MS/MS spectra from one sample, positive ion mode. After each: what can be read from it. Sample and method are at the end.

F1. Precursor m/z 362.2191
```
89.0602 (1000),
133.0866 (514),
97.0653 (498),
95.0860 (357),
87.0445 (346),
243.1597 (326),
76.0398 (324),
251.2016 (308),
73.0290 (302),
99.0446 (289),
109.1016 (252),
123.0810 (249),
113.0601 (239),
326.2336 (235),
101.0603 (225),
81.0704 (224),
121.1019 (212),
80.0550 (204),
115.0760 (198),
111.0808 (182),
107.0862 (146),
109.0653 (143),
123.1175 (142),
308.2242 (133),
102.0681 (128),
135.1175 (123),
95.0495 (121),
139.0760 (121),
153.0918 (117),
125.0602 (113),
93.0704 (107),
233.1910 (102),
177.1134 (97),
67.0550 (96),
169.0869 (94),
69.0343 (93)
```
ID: Best ion formula, uncertain: C17H32NO7+. Confidence 0.79. Retention 2.0 min.
Peaks: 67.0550 = C5H7+ | 69.0343 = C4H5O+ | 73.0290 = C3H5O2+ | 81.0704 = C6H9+ | 87.0445 = C4H7O2+ | 89.0602 = C4H9O2+ | 93.0704 = C7H9+ | 95.0495 = C6H7O+ | 95.0860 = C7H11+ | 97.0653 = C6H9O+ | 99.0446 = C5H7O2+ | 101.0603 = C5H9O2+ | 107.0862 = C8H11+ | 109.0653 = C7H9O+ | 109.1016 = C8H13+ | 111.0808 = C7H11O+ | 113.0601 = C6H9O2+ | 115.0760 = C6H11O2+ | 121.1019 = C9H13+ | 123.0810 = C8H11O+ | 123.1175 = C9H15+ | 125.0602 = C7H9O2+ | 133.0866 = C6H13O3+ | 135.1175 = C10H15+ | 139.0760 = C8H11O2+ | 153.0918 = C9H13O2+ | 169.0869 = C9H13O3+ (loss of C8H19NO4) | 177.1134 = C8H17O4+ (loss of C9H15NO3) | 233.1910 = C16H25O+ (loss of CH7NO6) | 243.1597 = C13H23O4+ (loss of C4H9NO3) | 251.2016 = C16H27O2+ (loss of CH5NO5)

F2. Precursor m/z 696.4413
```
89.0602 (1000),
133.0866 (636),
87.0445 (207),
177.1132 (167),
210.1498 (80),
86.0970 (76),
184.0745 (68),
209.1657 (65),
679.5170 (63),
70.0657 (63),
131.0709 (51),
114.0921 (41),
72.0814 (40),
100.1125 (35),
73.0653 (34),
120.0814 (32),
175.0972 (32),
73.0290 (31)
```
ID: Likely HO-PEG15-OH, OCCOCCOCCOCCOCCOCCOCCOCCOCCOCCOCCOCCOCCOCCOCCO (C30H62O16, [M+NH4]+). Likely class: Organooxygen compounds. Confidence 0.87. Retention 2.0 min.
Candidates for C30H62O16 [M+NH4]+, with the chance of each: HO-PEG15-OH, OCCOCCOCCOCCOCCOCCOCCOCCOCCOCCOCCOCCOCCOCCOCCO (87%) | not listed (13%)
Peaks: 87.0445 = C4H7O2+ | 89.0602 = C4H9O2+ | 131.0709 = C6H11O3+ | 133.0866 = C6H13O3+ | 177.1132 = C8H17O4+ | 210.1498 = C12H20NO2+

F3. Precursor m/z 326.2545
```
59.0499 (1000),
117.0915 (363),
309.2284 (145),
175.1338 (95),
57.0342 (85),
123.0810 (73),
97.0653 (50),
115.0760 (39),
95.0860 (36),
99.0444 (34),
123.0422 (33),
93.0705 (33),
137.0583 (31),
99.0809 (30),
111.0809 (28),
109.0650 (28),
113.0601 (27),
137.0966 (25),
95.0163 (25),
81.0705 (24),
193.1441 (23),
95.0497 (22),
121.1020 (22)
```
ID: Tentatively PPG (5), CC(O)COC(C)COC(C)COC(C)COC(C)CO (C15H32O6, [M+NH4]+). Likely class: Organooxygen compounds. Confidence 0.68. Retention 2.1 min.
Candidates for C15H32O6 [M+NH4]+, with the chance of each: PPG (5), CC(O)COC(C)COC(C)COC(C)COC(C)CO (68%) | OCCCOCCCOCCCOCCCOCCCO (9%) | CC(O)COCC(C)OC(C)COCC(C)OC(C)CO (3%) | not listed (20%)
Peaks: 57.0342 = C3H5O+ | 59.0499 = C3H7O+ | 97.0653 = C6H9O+ | 117.0915 = C6H13O2+ | 123.0810 = C8H11O+ | 175.1338 = C9H19O3+ (loss of C6H17NO3) | 309.2284 = C15H33O6+ (loss of NH3)

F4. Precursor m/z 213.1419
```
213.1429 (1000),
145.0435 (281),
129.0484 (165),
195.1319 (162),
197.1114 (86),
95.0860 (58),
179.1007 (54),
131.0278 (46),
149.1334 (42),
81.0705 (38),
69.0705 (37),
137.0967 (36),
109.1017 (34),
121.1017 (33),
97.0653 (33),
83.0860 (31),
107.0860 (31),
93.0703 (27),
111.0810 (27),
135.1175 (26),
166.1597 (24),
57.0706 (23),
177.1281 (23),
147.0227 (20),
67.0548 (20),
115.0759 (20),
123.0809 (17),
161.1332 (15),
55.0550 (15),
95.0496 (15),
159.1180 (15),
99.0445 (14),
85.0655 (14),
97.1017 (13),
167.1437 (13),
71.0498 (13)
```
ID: Losses from the precursor: H2O to 195.1319. By mass alone: 166.1597 C11H20N+, 149.1334 C11H17+, 135.1175 C10H15+, 121.1017 C9H13+, 109.1017 C8H13+, 107.0860 C8H11+, 95.0860 C7H11+, 93.0703 C7H9+, 83.0860 C6H11+, 81.0705 C6H9+, 69.0705 C5H9+, 67.0548 C5H7+, 57.0706 C4H9+, 55.0550 C4H7+. No formula scored well. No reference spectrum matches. Retention 2.1 min.

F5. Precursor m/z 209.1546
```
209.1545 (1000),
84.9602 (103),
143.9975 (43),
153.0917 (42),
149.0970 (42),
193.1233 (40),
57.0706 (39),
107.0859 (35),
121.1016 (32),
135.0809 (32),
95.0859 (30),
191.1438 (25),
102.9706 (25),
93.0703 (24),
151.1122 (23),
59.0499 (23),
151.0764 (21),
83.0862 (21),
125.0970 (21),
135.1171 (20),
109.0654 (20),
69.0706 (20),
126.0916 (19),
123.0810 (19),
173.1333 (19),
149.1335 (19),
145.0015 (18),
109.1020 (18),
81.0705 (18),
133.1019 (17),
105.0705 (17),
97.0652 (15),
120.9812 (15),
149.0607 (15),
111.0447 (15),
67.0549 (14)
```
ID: C13H21O2+; most likely C13H20O2 as [M+H]+. No structure assigned. Confidence 0.87. Retention 2.1 min.
Peaks: 57.0706 = C4H9+ (loss of C9H12O2) | 59.0499 = C3H7O+ (loss of C10H14O) | 67.0549 = C5H7+ (loss of C8H14O2) | 69.0706 = C5H9+ (loss of C8H12O2) | 81.0705 = C6H9+ (loss of C7H12O2) | 83.0862 = C6H11+ (loss of C7H10O2) | 93.0703 = C7H9+ (loss of C6H12O2) | 95.0859 = C7H11+ (loss of C6H10O2) | 97.0652 = C6H9O+ (loss of C7H12O) | 105.0705 = C8H9+ (loss of C5H12O2) | 107.0859 = C8H11+ (loss of C5H10O2) | 109.0654 = C7H9O+ (loss of C6H12O) | 109.1020 = C8H13+ (loss of C5H8O2) | 111.0447 = C6H7O2+ (loss of C7H14) | 121.1016 = C9H13+ (loss of C4H8O2) | 123.0810 = C8H11O+ (loss of C5H10O) | 125.0970 = C8H13O+ (loss of C5H8O) | 133.1019 = C10H13+ (loss of C3H8O2) | 135.0809 = C9H11O+ (loss of C4H10O) | 135.1171 = C10H15+ (loss of C3H6O2) | 149.0970 = C10H13O+ (loss of C3H8O) | 149.1335 = C11H17+ (loss of C2H4O2) | 151.0764 = C9H11O2+ (loss of C4H10) | 151.1122 = C10H15O+ (loss of C3H6O) | 153.0917 = C9H13O2+ (loss of C4H8) | 173.1333 = C13H17+ (loss of 2 H2O) | 191.1438 = C13H19O+ (loss of H2O) | 193.1233 = C12H17O2+ (loss of CH4) | 209.1545 = C13H21O2+ precursor

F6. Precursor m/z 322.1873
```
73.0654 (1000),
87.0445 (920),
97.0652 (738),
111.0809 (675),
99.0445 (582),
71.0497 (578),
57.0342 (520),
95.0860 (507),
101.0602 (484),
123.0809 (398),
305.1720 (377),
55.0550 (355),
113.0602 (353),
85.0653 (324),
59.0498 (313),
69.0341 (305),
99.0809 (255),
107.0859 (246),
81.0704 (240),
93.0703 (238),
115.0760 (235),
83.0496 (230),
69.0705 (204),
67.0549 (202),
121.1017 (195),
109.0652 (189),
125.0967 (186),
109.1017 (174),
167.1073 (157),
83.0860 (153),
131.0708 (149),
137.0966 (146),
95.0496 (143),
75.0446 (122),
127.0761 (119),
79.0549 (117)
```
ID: C14H28NO7+; most likely C14H24O7 as [M+NH4]+. No structure assigned. Confidence 0.85. Retention 2.1 min.
Peaks: 55.0550 = C4H7+ | 57.0342 = C3H5O+ | 59.0498 = C3H7O+ | 67.0549 = C5H7+ | 69.0341 = C4H5O+ | 69.0705 = C5H9+ | 71.0497 = C4H7O+ | 73.0654 = C4H9O+ | 75.0446 = C3H7O2+ | 79.0549 = C6H7+ | 81.0704 = C6H9+ | 83.0496 = C5H7O+ | 83.0860 = C6H11+ | 85.0653 = C5H9O+ | 87.0445 = C4H7O2+ | 93.0703 = C7H9+ | 95.0496 = C6H7O+ | 95.0860 = C7H11+ | 97.0652 = C6H9O+ | 99.0445 = C5H7O2+ | 99.0809 = C6H11O+ | 101.0602 = C5H9O2+ | 107.0859 = C8H11+ | 109.0652 = C7H9O+ | 109.1017 = C8H13+ | 111.0809 = C7H11O+ | 113.0602 = C6H9O2+ | 115.0760 = C6H11O2+ | 121.1017 = C9H13+ | 123.0809 = C8H11O+ (loss of C6H17NO6) | 125.0967 = C8H13O+ (loss of C6H15NO6) | 127.0761 = C7H11O2+ (loss of C7H17NO5) | 131.0708 = C6H11O3+ (loss of C8H17NO4) | 137.0966 = C9H13O+ (loss of C5H15NO6) | 167.1073 = C10H15O2+ (loss of C4H13NO5)

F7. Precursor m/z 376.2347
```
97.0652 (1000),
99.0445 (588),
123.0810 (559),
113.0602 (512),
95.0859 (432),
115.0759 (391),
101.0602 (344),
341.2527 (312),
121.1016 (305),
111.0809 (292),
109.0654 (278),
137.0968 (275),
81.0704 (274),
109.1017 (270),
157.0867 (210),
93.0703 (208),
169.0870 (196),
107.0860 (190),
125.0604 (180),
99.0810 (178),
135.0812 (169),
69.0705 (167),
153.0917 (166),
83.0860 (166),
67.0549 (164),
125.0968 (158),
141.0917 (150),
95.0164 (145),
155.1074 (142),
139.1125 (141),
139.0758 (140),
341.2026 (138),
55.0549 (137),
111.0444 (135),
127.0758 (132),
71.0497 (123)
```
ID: Best ion formula, uncertain: C18H34NO7+. Confidence 0.65. Retention 2.1 min.
Peaks: 55.0549 = C4H7+ | 67.0549 = C5H7+ | 69.0705 = C5H9+ | 71.0497 = C4H7O+ | 81.0704 = C6H9+ | 83.0860 = C6H11+ | 93.0703 = C7H9+ | 95.0859 = C7H11+ | 97.0652 = C6H9O+ | 99.0445 = C5H7O2+ | 99.0810 = C6H11O+ | 101.0602 = C5H9O2+ | 107.0860 = C8H11+ | 109.0654 = C7H9O+ | 109.1017 = C8H13+ | 111.0444 = C6H7O2+ | 111.0809 = C7H11O+ | 113.0602 = C6H9O2+ | 115.0759 = C6H11O2+ | 121.1016 = C9H13+ | 123.0810 = C8H11O+ | 125.0604 = C7H9O2+ | 125.0968 = C8H13O+ | 127.0758 = C7H11O2+ | 135.0812 = C9H11O+ | 137.0968 = C9H13O+ | 139.0758 = C8H11O2+ | 139.1125 = C9H15O+ | 141.0917 = C8H13O2+ | 153.0917 = C9H13O2+ | 155.1074 = C9H15O2+ | 157.0867 = C8H13O3+ | 169.0870 = C9H13O3+

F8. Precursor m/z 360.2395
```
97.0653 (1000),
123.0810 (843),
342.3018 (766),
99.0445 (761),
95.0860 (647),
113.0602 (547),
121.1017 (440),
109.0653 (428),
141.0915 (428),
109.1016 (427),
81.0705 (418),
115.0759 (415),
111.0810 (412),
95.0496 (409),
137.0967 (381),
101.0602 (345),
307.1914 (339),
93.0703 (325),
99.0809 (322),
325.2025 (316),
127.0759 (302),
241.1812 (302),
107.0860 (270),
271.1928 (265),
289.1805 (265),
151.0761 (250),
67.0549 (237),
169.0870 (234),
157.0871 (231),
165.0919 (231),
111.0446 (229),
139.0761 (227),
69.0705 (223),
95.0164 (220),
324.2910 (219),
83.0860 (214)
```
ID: Best ion formula, uncertain: C18H34NO6+. Confidence 0.79. Retention 2.1 min.
Peaks: 67.0549 = C5H7+ | 69.0705 = C5H9+ | 81.0705 = C6H9+ | 83.0860 = C6H11+ | 93.0703 = C7H9+ | 95.0496 = C6H7O+ | 95.0860 = C7H11+ | 97.0653 = C6H9O+ | 99.0445 = C5H7O2+ | 99.0809 = C6H11O+ | 101.0602 = C5H9O2+ | 107.0860 = C8H11+ | 109.0653 = C7H9O+ | 109.1016 = C8H13+ | 111.0446 = C6H7O2+ | 111.0810 = C7H11O+ | 113.0602 = C6H9O2+ | 115.0759 = C6H11O2+ | 121.1017 = C9H13+ | 123.0810 = C8H11O+ | 127.0759 = C7H11O2+ | 137.0967 = C9H13O+ | 139.0761 = C8H11O2+ | 141.0915 = C8H13O2+ | 151.0761 = C9H11O2+ | 157.0871 = C8H13O3+ | 165.0919 = C10H13O2+ (loss of C8H21NO4) | 169.0870 = C9H13O3+ (loss of C9H21NO3) | 241.1812 = C14H25O3+ (loss of C4H9NO3) | 271.1928 = C15H27O4+ (loss of C3H7NO2) | 289.1805 = C18H25O3+ (loss of H9NO3) | 307.1914 = C18H27O4+ (loss of 2 H2O + NH3) | 325.2025 = C18H29O5+ (loss of H2O + NH3)

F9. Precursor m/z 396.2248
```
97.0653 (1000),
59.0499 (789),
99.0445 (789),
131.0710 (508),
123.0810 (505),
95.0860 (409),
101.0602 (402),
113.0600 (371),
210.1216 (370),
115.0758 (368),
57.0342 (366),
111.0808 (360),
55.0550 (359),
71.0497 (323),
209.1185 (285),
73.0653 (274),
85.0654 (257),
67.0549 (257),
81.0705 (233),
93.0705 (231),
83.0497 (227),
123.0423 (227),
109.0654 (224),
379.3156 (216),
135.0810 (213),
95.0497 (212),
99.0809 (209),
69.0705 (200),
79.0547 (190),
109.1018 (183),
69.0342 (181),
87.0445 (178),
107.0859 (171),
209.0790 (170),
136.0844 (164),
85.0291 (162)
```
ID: C17H34NO9+; most likely C17H30O9 as [M+NH4]+. No structure assigned. Confidence 0.78. Retention 2.1 min.
Peaks: 55.0550 = C4H7+ | 57.0342 = C3H5O+ | 59.0499 = C3H7O+ | 67.0549 = C5H7+ | 69.0342 = C4H5O+ | 69.0705 = C5H9+ | 71.0497 = C4H7O+ | 73.0653 = C4H9O+ | 79.0547 = C6H7+ | 81.0705 = C6H9+ | 83.0497 = C5H7O+ | 85.0291 = C4H5O2+ | 85.0654 = C5H9O+ | 87.0445 = C4H7O2+ | 93.0705 = C7H9+ | 95.0497 = C6H7O+ | 95.0860 = C7H11+ | 97.0653 = C6H9O+ | 99.0445 = C5H7O2+ | 99.0809 = C6H11O+ | 101.0602 = C5H9O2+ | 107.0859 = C8H11+ | 109.0654 = C7H9O+ | 109.1018 = C8H13+ | 111.0808 = C7H11O+ | 113.0600 = C6H9O2+ | 115.0758 = C6H11O2+ | 123.0810 = C8H11O+ | 131.0710 = C6H11O3+ | 135.0810 = C9H11O+ | 209.1185 = C12H17O3+ (loss of C5H17NO6)

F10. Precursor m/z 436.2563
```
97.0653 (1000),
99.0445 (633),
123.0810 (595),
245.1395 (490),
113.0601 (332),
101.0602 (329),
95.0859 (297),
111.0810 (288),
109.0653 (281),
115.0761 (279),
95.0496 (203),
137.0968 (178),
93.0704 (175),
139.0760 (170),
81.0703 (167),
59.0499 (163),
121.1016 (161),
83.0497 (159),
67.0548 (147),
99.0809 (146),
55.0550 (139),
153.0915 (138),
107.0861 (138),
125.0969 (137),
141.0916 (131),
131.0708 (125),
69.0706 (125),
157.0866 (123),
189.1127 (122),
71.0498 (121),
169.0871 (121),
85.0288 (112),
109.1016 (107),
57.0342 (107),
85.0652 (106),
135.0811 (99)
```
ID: C20H38NO9+; most likely C20H34O9 as [M+NH4]+. No structure assigned. Confidence 0.85. Retention 2.1 min.
Peaks: 55.0550 = C4H7+ | 57.0342 = C3H5O+ | 59.0499 = C3H7O+ | 67.0548 = C5H7+ | 69.0706 = C5H9+ | 71.0498 = C4H7O+ | 81.0703 = C6H9+ | 83.0497 = C5H7O+ | 85.0288 = C4H5O2+ | 85.0652 = C5H9O+ | 93.0704 = C7H9+ | 95.0496 = C6H7O+ | 95.0859 = C7H11+ | 97.0653 = C6H9O+ | 99.0445 = C5H7O2+ | 99.0809 = C6H11O+ | 101.0602 = C5H9O2+ | 107.0861 = C8H11+ | 109.0653 = C7H9O+ | 109.1016 = C8H13+ | 111.0810 = C7H11O+ | 113.0601 = C6H9O2+ | 115.0761 = C6H11O2+ | 121.1016 = C9H13+ | 123.0810 = C8H11O+ | 125.0969 = C8H13O+ | 131.0708 = C6H11O3+ | 135.0811 = C9H11O+ | 137.0968 = C9H13O+ | 139.0760 = C8H11O2+ | 141.0916 = C8H13O2+ | 153.0915 = C9H13O2+ | 157.0866 = C8H13O3+ | 169.0871 = C9H13O3+ | 189.1127 = C9H17O4+ | 245.1395 = C12H21O5+ (loss of C8H17NO4)

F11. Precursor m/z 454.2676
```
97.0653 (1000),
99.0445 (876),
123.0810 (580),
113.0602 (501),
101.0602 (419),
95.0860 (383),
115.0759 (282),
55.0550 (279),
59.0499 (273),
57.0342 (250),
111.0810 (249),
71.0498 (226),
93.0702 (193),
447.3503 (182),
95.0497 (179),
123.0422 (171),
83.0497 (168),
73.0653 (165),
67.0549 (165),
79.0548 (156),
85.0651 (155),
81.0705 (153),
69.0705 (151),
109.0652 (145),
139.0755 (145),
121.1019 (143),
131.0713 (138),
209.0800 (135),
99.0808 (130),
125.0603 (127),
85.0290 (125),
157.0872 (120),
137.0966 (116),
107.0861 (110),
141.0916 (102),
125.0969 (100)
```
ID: C20H40NO10+; most likely C20H36O10 as [M+NH4]+. No structure assigned. Confidence 0.83. Retention 2.1 min.
Peaks: 55.0550 = C4H7+ | 57.0342 = C3H5O+ | 59.0499 = C3H7O+ | 67.0549 = C5H7+ | 69.0705 = C5H9+ | 71.0498 = C4H7O+ | 73.0653 = C4H9O+ | 79.0548 = C6H7+ | 81.0705 = C6H9+ | 83.0497 = C5H7O+ | 85.0290 = C4H5O2+ | 85.0651 = C5H9O+ | 93.0702 = C7H9+ | 95.0497 = C6H7O+ | 95.0860 = C7H11+ | 97.0653 = C6H9O+ | 99.0445 = C5H7O2+ | 99.0808 = C6H11O+ | 101.0602 = C5H9O2+ | 107.0861 = C8H11+ | 109.0652 = C7H9O+ | 111.0810 = C7H11O+ | 113.0602 = C6H9O2+ | 115.0759 = C6H11O2+ | 121.1019 = C9H13+ | 123.0810 = C8H11O+ | 125.0603 = C7H9O2+ | 125.0969 = C8H13O+ | 131.0713 = C6H11O3+ | 137.0966 = C9H13O+ | 139.0755 = C8H11O2+ | 141.0916 = C8H13O2+ | 157.0872 = C8H13O3+

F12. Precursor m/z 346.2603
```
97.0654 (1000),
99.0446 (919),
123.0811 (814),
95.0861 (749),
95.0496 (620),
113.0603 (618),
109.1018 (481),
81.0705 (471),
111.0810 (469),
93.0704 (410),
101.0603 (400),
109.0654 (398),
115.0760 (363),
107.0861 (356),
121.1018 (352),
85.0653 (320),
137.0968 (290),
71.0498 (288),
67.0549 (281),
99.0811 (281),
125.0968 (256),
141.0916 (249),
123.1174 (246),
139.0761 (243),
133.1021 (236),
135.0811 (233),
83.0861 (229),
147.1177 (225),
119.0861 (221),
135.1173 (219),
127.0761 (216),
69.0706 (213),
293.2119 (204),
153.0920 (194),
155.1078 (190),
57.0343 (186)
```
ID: C18H36NO5+; most likely C18H32O5 as [M+NH4]+. No structure assigned. Confidence 0.85. Retention 2.1 min.
Peaks: 57.0343 = C3H5O+ | 67.0549 = C5H7+ | 69.0706 = C5H9+ | 71.0498 = C4H7O+ | 81.0705 = C6H9+ | 83.0861 = C6H11+ | 85.0653 = C5H9O+ | 93.0704 = C7H9+ | 95.0496 = C6H7O+ | 95.0861 = C7H11+ | 97.0654 = C6H9O+ | 99.0446 = C5H7O2+ | 99.0811 = C6H11O+ | 101.0603 = C5H9O2+ | 107.0861 = C8H11+ | 109.0654 = C7H9O+ | 109.1018 = C8H13+ | 111.0810 = C7H11O+ | 113.0603 = C6H9O2+ | 115.0760 = C6H11O2+ | 119.0861 = C9H11+ | 121.1018 = C9H13+ | 123.0811 = C8H11O+ | 123.1174 = C9H15+ | 125.0968 = C8H13O+ | 127.0761 = C7H11O2+ | 133.1021 = C10H13+ | 135.0811 = C9H11O+ | 135.1173 = C10H15+ | 137.0968 = C9H13O+ | 139.0761 = C8H11O2+ | 141.0916 = C8H13O2+ | 147.1177 = C11H15+ (loss of C7H21NO5) | 153.0920 = C9H13O2+ (loss of C9H23NO3) | 155.1078 = C9H15O2+ (loss of C9H21NO3) | 293.2119 = C18H29O3+ (loss of 2 H2O + NH3)

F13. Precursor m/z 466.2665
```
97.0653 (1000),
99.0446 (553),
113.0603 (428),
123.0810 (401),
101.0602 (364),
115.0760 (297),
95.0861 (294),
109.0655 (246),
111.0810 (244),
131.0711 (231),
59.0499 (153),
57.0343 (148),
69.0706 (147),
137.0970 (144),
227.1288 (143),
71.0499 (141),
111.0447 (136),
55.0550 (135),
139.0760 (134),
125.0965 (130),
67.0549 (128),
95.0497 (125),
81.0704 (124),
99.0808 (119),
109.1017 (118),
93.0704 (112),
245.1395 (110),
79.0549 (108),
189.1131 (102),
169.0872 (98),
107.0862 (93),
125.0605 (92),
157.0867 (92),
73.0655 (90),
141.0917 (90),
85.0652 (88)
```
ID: C21H40NO10+; most likely C21H36O10 as [M+NH4]+. No structure assigned. Confidence 0.90. Retention 2.2 min.
Peaks: 55.0550 = C4H7+ | 57.0343 = C3H5O+ | 59.0499 = C3H7O+ | 67.0549 = C5H7+ | 69.0706 = C5H9+ | 71.0499 = C4H7O+ | 73.0655 = C4H9O+ | 79.0549 = C6H7+ | 81.0704 = C6H9+ | 85.0652 = C5H9O+ | 93.0704 = C7H9+ | 95.0497 = C6H7O+ | 95.0861 = C7H11+ | 97.0653 = C6H9O+ | 99.0446 = C5H7O2+ | 99.0808 = C6H11O+ | 101.0602 = C5H9O2+ | 107.0862 = C8H11+ | 109.0655 = C7H9O+ | 109.1017 = C8H13+ | 111.0447 = C6H7O2+ | 111.0810 = C7H11O+ | 113.0603 = C6H9O2+ | 115.0760 = C6H11O2+ | 123.0810 = C8H11O+ | 125.0605 = C7H9O2+ | 125.0965 = C8H13O+ | 131.0711 = C6H11O3+ | 137.0970 = C9H13O+ | 139.0760 = C8H11O2+ | 141.0917 = C8H13O2+ | 157.0867 = C8H13O3+ | 169.0872 = C9H13O3+ | 189.1131 = C9H17O4+ | 227.1288 = C12H19O4+ | 245.1395 = C12H21O5+

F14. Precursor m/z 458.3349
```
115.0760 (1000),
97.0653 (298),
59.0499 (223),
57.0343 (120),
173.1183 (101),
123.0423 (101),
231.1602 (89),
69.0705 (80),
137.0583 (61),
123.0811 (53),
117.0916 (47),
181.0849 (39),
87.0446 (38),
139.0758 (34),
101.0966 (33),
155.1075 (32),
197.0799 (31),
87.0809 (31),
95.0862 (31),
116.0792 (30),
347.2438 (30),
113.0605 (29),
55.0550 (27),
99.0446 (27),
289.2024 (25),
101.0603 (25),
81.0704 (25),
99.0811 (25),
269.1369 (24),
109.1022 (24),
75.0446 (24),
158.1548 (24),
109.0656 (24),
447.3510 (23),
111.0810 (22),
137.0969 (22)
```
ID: Best ion formula, uncertain: C21H48NO9+. Another ion of the same compound would help confirm this. Confidence 0.62. Retention 2.2 min.
Peaks: 57.0343 = C3H5O+ | 59.0499 = C3H7O+ | 69.0705 = C5H9+ | 97.0653 = C6H9O+ | 115.0760 = C6H11O2+ | 117.0916 = C6H13O2+ | 123.0811 = C8H11O+ | 173.1183 = C9H17O3+ | 231.1602 = C12H23O4+

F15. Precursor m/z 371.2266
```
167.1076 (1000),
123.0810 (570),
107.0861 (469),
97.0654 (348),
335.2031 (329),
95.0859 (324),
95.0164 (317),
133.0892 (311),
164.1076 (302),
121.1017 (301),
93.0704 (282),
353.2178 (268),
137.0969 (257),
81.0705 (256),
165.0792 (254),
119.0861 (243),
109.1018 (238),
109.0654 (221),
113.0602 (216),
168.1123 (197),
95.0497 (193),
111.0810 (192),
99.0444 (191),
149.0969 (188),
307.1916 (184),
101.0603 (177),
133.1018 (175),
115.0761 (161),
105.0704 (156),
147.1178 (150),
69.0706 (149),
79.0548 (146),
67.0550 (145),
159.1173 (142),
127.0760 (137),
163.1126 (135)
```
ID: By mass alone: 163.1126 C11H15O+, 159.1173 C12H15+, 149.0969 C10H13O+, 147.1178 C11H15+, 137.0969 C9H13O+, 133.1018 C10H13+, 127.0760 C7H11O2+, 123.0810 C8H11O+, 121.1017 C9H13+, 119.0861 C9H11+, 115.0761 C6H11O2+, 113.0602 C6H9O2+, 111.0810 C7H11O+, 109.1018 C8H13+, 109.0654 C7H9O+, 107.0861 C8H11+, 105.0704 C8H9+, 101.0603 C5H9O2+, 99.0444 C5H7O2+, 97.0654 C6H9O+, 95.0859 C7H11+, 95.0497 C6H7O+, 93.0704 C7H9+, 81.0705 C6H9+, 79.0548 C6H7+, 69.0706 C5H9+, 67.0550 C5H7+. No formula scored well. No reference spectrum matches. Retention 2.2 min.
